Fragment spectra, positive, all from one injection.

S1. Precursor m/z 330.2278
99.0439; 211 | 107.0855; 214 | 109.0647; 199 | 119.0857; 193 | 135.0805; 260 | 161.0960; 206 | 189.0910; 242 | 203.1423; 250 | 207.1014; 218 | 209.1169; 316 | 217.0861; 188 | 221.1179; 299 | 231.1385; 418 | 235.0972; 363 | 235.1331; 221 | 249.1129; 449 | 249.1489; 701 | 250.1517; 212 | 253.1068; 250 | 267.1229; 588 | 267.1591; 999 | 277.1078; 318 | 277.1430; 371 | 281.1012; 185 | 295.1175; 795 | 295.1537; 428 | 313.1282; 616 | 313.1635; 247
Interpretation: Tentatively Arteether, CCOC1OC2OC3(C)CCC4C(C)CCC(C1C)C24OO3 or a related isomer (C17H28O5, [M+NH4]+). Much of the strong signal is not assigned to this ion. RT = 322 s

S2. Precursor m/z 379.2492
80.0547; 127 | 87.0441; 124 C4H7O2+ | 89.0598; 999 | 99.0445; 64 C5H7O2+ | 102.0676; 126 | 124.0809; 52 | 133.0860; 659 | 155.0995; 55 | 177.1124; 169 | 183.1167; 44 C14H15+ | 199.1267; 77 | 213.1273; 55 | 221.1388; 85 | 255.1382; 49 | 269.1174; 47 | 269.1542; 45 | 283.1742; 48 | 297.1483; 49 | 301.1073; 49 | 301.1445; 49 | 315.1253; 57 | 315.1599; 77 | 333.1346; 52 | 343.1175; 45 | 343.1549; 85 | 361.1246; 113 | 361.1693; 130 | 362.1641; 69
Interpretation: Best ion formula, uncertain: C22H35O5+. Estimated probability 0.74. RT = 303 s

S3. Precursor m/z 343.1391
107.0857; 94 C8H11+ | 119.0857; 362 C9H11+ | 135.1169; 131 C10H15+ | 145.1012; 131 C11H13+ | 147.0807; 405 C10H11O+ | 149.0237; 288 C8H5O3+ | 153.0544; 95 C8H9O3+ | 159.1172; 137 C12H15+ | 163.1120; 122 C11H15O+ | 165.0912; 380 C10H13O2+ | 173.0960; 98 C12H13O+ | 181.1225; 144 C11H17O2+ | 187.1119; 203 C13H15O+ | 191.1072; 163 C12H15O2+ | 193.0499; 341 C10H9O4+ | 193.0861; 276 C11H13O3+ | 203.1431; 171 C14H19O+ | 205.1226; 252 C13H17O2+ | 209.1172; 195 C12H17O3+ | 211.0963; 139 C11H15O4+ | 231.1381; 153 C15H19O2+ | 233.1175; 405 C14H17O3+ | 237.0750; 112 C12H13O5+ | 249.1488; 542 | 251.1279; 313 C14H19O4+ | 255.0863; 421 C12H15O6+ | 281.1023; 999 C14H17O6+ | 289.1802; 120
Interpretation: Tentatively bis[2-(2-hydroxyethoxy)ethyl] benzene-1,4-dicarboxylate, O=C(OCCOCCO)c1ccc(C(=O)OCCOCCO)cc1 or a related isomer (C16H22O8, [M+H]+). Class: Benzene and substituted derivatives. Estimated probability 0.51. RT = 318 s.
Candidates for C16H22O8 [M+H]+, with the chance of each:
bis[2-(2-hydroxyethoxy)ethyl] benzene-1,4-dicarboxylate, O=C(OCCOCCO)c1ccc(C(=O)OCCOCCO)cc1 (27%)
bis[2-(2-hydroxyethoxy)ethyl] benzene-1,3-dicarboxylate, O=C(OCCOCCO)c1cccc(C(=O)OCCOCCO)c1 (6%)
something else (67%)

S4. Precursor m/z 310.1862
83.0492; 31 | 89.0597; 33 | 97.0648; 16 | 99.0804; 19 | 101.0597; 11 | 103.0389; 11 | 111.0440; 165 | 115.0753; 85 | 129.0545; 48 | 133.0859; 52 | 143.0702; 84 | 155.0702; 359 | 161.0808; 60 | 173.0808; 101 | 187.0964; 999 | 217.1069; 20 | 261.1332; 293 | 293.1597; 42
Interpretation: Likely formula C13H24O7 ([M+NH4]+, ion C13H28NO7+). Much of the strong signal is not assigned to this ion. RT = 314 s

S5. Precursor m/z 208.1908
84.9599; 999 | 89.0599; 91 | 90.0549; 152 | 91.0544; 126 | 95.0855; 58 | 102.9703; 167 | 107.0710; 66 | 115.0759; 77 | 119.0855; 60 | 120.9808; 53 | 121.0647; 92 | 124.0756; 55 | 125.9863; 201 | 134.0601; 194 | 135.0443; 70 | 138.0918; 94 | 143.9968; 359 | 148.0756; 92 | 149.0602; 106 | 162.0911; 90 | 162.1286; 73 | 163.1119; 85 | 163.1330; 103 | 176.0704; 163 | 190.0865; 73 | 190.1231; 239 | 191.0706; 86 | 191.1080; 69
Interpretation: Best ion formula, uncertain: C10H26NO3+. This spectrum alone may not be enough to confirm it. RT = 300 s

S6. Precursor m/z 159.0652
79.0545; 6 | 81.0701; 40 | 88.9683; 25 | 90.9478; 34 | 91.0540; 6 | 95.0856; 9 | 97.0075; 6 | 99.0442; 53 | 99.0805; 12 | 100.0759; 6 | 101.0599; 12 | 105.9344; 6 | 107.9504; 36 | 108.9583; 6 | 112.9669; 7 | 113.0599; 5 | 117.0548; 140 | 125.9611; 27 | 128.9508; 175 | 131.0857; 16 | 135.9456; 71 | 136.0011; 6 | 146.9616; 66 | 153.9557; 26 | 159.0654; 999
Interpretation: Best ion formula, uncertain: C7H11O4+. A better scan would help confirm this. RT = 309 s

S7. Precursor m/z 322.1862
81.0701; 58 C6H9+ | 83.0496; 55 C5H7O+ | 87.0443; 999 C4H7O2+ | 99.0440; 58 C5H7O2+ | 109.0652; 62 C7H9O+ | 111.0444; 61 C6H7O2+ | 141.0552; 66 C7H9O3+ | 149.0807; 102 C6H13O4+ | 155.0706; 255 C8H11O3+ | 155.1068; 68 C9H15O2+ | 165.0909; 66 C10H13O2+ | 167.0703; 69 C9H11O3+ | 173.0811; 505 C8H13O4+ | 216.1040; 65 | 217.1069; 204 C10H17O5+ | 241.1062; 72 | 248.1336; 58 | 261.1332; 349 C12H21O6+ | 276.1261; 82 | 276.1594; 88 | 277.1294; 68 C12H21O7+ | 277.1566; 68 | 286.1466; 60 | 290.1031; 68 | 304.1193; 158 | 304.1555; 180 | 304.1889; 70 | 305.1413; 149
Interpretation: Likely formula C14H24O7 ([M+NH4]+, ion C14H28NO7+). Estimated probability 0.81. RT = 307 s

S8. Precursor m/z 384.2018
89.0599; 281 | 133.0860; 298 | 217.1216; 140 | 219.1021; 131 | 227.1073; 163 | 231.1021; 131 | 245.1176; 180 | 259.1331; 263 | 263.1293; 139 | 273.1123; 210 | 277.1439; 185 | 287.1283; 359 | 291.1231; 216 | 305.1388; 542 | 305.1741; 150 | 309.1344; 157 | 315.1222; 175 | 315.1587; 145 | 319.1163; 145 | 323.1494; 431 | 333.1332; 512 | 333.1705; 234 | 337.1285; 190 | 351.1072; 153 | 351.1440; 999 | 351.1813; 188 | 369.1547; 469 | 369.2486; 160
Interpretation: Ion formula C19H30NO7+; adduct and structure open. A better scan would help confirm this. RT = 321 s

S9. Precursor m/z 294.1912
83.0495; 99 C5H7O+ | 87.0443; 266 C4H7O2+ | 111.0440; 433 C6H7O2+ | 115.0754; 240 C6H11O2+ | 124.0756; 92 | 129.0548; 235 C6H9O3+ | 131.0704; 415 C6H11O3+ | 143.0703; 367 C7H11O3+ | 149.0811; 148 C6H13O4+ | 150.0916; 100 C9H12NO+ | 155.0704; 171 C8H11O3+ | 161.0812; 479 C7H13O4+ | 173.0809; 299 | 187.0966; 481 | 188.1073; 89 | 201.1123; 94 C10H17O4+ | 206.1175; 612 C12H16NO2+ | 217.0870; 92 | 217.1072; 999 C10H17O5+ | 220.1337; 77 | 230.1208; 87 | 234.1131; 232 | 248.1282; 225 | 249.1342; 347 C11H21O6+ | 258.1134; 170 | 262.1078; 197 | 276.1236; 441 | 276.1590; 143
Interpretation: Best ion formula, uncertain: C13H28NO6+. Estimated probability 0.81. RT = 301 s

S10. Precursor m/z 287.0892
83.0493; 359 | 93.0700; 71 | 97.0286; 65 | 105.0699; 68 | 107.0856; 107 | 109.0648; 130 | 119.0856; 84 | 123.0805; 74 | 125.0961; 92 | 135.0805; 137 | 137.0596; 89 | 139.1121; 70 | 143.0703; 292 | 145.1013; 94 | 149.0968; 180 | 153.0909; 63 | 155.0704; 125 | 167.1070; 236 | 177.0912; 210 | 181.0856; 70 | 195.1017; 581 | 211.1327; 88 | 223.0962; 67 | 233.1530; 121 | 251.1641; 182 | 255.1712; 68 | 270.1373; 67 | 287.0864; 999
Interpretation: Low-mass fragments fit 167.1070 C10H15O2+, 155.0704 C8H11O3+, 145.1013 C11H13+, 143.0703 C7H11O3+, 135.0805 C9H11O+, 125.0961 C8H13O+, 123.0805 C8H11O+, 119.0856 C9H11+, 109.0648 C7H9O+, 107.0856 C8H11+, 105.0699 C8H9+, 97.0286 C5H5O2+, 93.0700 C7H9+, 83.0493 C5H7O+. RT = 295 s

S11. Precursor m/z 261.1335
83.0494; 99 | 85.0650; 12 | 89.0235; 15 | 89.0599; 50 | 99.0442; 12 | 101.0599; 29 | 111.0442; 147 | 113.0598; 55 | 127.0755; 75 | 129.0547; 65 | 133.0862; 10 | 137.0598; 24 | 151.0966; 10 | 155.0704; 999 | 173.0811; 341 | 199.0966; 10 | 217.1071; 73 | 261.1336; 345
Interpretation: Likely magnesium adduct ion: MgC12H19N3O2+. Estimated probability 0.65. RT = 314 s

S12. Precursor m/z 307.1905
83.0857; 194 C6H11+ | 95.0857; 206 C7H11+ | 105.0701; 152 C8H9+ | 107.0857; 691 C8H11+ | 109.1013; 153 C8H13+ | 111.0441; 139 C6H7O2+ | 119.0856; 179 C9H11+ | 133.1015; 248 C10H13+ | 135.0807; 406 C9H11O+ | 159.1170; 507 C12H15+ | 161.1326; 472 C12H17+ | 173.0964; 153 C12H13O+ | 173.1325; 184 C13H17+ | 175.0757; 144 C11H11O2+ | 187.1118; 385 C13H15O+ | 189.1275; 158 C13H17O+ | 201.1271; 179 C14H17O+ | 205.1226; 676 C13H17O2+ | 207.1383; 179 C13H19O2+ | 215.1064; 220 | 229.1226; 147 C15H17O2+ | 233.1162; 267 | 243.1389; 154 C16H19O2+ | 243.1742; 236 C17H23O+ | 261.1553; 150 | 262.1638; 999 | 271.1697; 400 C18H23O2+ | 289.1445; 275
Interpretation: Ion formula C18H27O4+; adduct and structure open. Estimated probability 1.00. RT = 323 s

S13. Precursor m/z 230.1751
84.0808; 23 | 95.0858; 13 | 112.1122; 253 C7H14N+ | 130.1228; 325 C7H16NO+ (piece *N1CCCCC1CCO) | 167.1069; 12 | 174.1127; 999 C8H16NO3+ (piece *OC(=O)N1CCCCC1CCO) | 195.1020; 16 | 213.1127; 23 | 230.1749; 351 C12H24NO3+ (precursor)
Interpretation: Likely Icaridin, CCC(C)OC(=O)N1CCCCC1CCO (C12H23NO3, [M+H]+). Class: Piperidines. Estimated probability 0.81. RT = 296 s.
Candidates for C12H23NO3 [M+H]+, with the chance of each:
Icaridin, CCC(C)OC(=O)N1CCCCC1CCO (81%)
something else (19%)

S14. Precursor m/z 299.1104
83.0494; 17 C5H7O+ | 95.0494; 15 C6H7O+ | 107.0855; 19 C8H11+ | 109.0649; 15 C7H9O+ | 123.0806; 15 C8H11O+ | 127.0375; 20 C4H8NaO3+ | 135.0806; 17 C9H11O+ | 151.0757; 20 C9H11O2+ | 153.0908; 18 C9H13O2+ | 165.0915; 15 C10H13O2+ | 179.0704; 17 C10H11O3+ | 189.0905; 18 | 193.0501; 17 C10H9O4+ | 193.0864; 20 C11H13O3+ | 195.0628; 109 C8H12NaO4+ | 203.0705; 16 C12H11O3+ | 203.1070; 23 | 213.0737; 184 C8H14NaO5+ | 217.1220; 19 | 221.0813; 18 C12H13O4+ | 221.1180; 21 | 235.1331; 21 | 237.0756; 17 | 253.1067; 16 | 263.1281; 19 | 281.1389; 20 | 282.1409; 30 | 299.1107; 999 C12H20NaO7+ (precursor)
Interpretation: Best ion formula, uncertain: C12H20NaO7+. Estimated probability 0.79. RT = 306 s

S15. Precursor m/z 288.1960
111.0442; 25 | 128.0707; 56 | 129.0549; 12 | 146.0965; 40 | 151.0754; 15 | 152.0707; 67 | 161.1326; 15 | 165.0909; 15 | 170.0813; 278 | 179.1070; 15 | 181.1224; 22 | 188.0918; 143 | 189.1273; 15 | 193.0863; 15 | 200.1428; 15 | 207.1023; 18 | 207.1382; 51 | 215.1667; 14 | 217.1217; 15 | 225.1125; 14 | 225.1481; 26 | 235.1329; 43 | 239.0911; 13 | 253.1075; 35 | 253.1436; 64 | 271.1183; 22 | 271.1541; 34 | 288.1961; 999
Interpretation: Best ion formula, uncertain: C18H26NO2+. RT = 317 s

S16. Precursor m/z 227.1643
83.0858; 54 C6H11+ | 85.0650; 74 C5H9O+ | 93.0700; 95 C7H9+ | 95.0856; 72 C7H11+ | 99.0442; 162 C5H7O2+ | 99.0806; 94 C6H11O+ | 100.1122; 999 | 107.0856; 146 C8H11+ | 109.0649; 68 C7H9O+ | 109.1013; 510 C8H13+ | 119.0858; 54 C9H11+ | 121.1013; 111 C9H13+ | 123.0805; 298 C8H11O+ | 123.1169; 53 C9H15+ | 125.0962; 279 C8H13O+ | 127.0756; 95 C7H11O2+ | 127.1119; 186 C8H15O+ | 133.1013; 138 C10H13+ | 135.0805; 100 | 149.0963; 91 C10H13O+ | 149.1327; 102 C11H17+ | 151.1119; 367 C10H15O+ | 153.0912; 134 C9H13O2+ | 169.1224; 55 C10H17O2+ | 173.1327; 109 C13H17+ | 191.1432; 156 C13H19O+ | 209.1532; 181 C13H21O2+ | 209.1668; 219
Interpretation: Likely formula C13H22O3 ([M+H]+, ion C13H23O3+). Estimated probability 0.86. RT = 297 s.
Candidates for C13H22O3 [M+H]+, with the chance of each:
6,6-dimethyl-2,5,10-undecanetrione, CC(=O)CCCC(C)(C)C(=O)CCC(C)=O (19%)
something else (81%)

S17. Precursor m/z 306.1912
83.0496; 38 | 107.0858; 39 | 109.0649; 48 C7H9O+ | 111.0443; 65 C6H7O2+ | 119.0855; 45 C9H11+ | 123.0803; 42 C8H11O+ | 125.0601; 40 | 137.0963; 37 | 151.0759; 99 C9H11O2+ | 155.0705; 379 C8H11O3+ | 160.0600; 123 C6H10NO4+ | 161.0636; 96 | 169.0863; 88 | 173.0807; 279 C8H13O4+ | 179.0709; 38 | 183.1016; 52 | 193.0865; 46 C11H13O3+ | 197.1171; 299 C11H17O3+ | 211.0962; 63 C11H15O4+ | 217.1083; 45 | 229.1055; 36 | 243.1238; 38 | 260.1299; 47 | 261.1336; 999 C12H21O6+ | 271.1172; 55 | 288.1256; 66 | 288.1608; 74 | 306.1935; 389 C14H28NO6+ (precursor)
Interpretation: Likely formula C14H24O6 ([M+NH4]+, ion C14H28NO6+). Estimated probability 0.84. RT = 307 s

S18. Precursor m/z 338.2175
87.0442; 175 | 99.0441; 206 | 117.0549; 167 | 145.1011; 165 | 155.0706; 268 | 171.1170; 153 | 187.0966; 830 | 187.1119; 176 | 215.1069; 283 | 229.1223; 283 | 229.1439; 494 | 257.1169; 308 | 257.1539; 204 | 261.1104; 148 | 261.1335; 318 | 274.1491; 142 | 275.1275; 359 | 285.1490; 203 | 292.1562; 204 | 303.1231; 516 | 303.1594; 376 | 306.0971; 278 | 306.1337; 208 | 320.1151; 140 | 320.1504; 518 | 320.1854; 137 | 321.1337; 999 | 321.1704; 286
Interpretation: Best ion formula, uncertain: C15H32NO7+. This spectrum alone may not be enough to confirm it. Much of the strong signal is not assigned to this ion. RT = 316 s

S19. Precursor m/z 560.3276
83.0491; 111 C5H7O+ | 85.0651; 81 C5H9O+ | 87.0443; 218 C4H7O2+ | 89.0598; 863 C4H9O2+ | 95.0493; 154 C6H7O+ | 99.0442; 409 C5H7O2+ | 103.0390; 167 C4H7O3+ | 105.0693; 80 C8H9+ | 111.0442; 227 C6H7O2+ | 115.0754; 99 C6H11O2+ | 117.0547; 123 C5H9O3+ | 125.0601; 103 C7H9O2+ | 127.0755; 190 C7H11O2+ | 129.0548; 100 C6H9O3+ | 133.0860; 599 C6H13O3+ | 135.0809; 83 C9H11O+ | 137.0596; 79 C8H9O2+ | 155.0704; 999 C8H11O3+ | 173.0811; 963 C8H13O4+ | 177.1121; 98 C8H17O4+ | 181.0861; 94 C10H13O3+ | 199.0963; 84 C10H15O4+ | 205.0866; 83 C12H13O3+ | 217.1066; 363 C10H17O5+ | 261.1334; 775 C12H21O6+ | 305.1597; 123 C14H25O7+ | 405.1161; 79 | 437.2397; 93
Interpretation: Tentatively O=C(O)CCCCC(=O)OCCOCCOCCOCCOCCOCCOCCOCCOCCO or a related isomer (C24H46O13, [M+NH4]+). Estimated probability 0.51. RT = 321 s.
Candidates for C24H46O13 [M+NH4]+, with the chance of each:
O=C(O)CCCCC(=O)OCCOCCOCCOCCOCCOCCOCCOCCOCCO (41%)
something else (59%)

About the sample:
Source given for the study: environmental samples
Mass spectrometer: Q Exactive
Sample: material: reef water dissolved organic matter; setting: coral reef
Project: Moorea2021 Diel PearlJam Recharge
MassIVE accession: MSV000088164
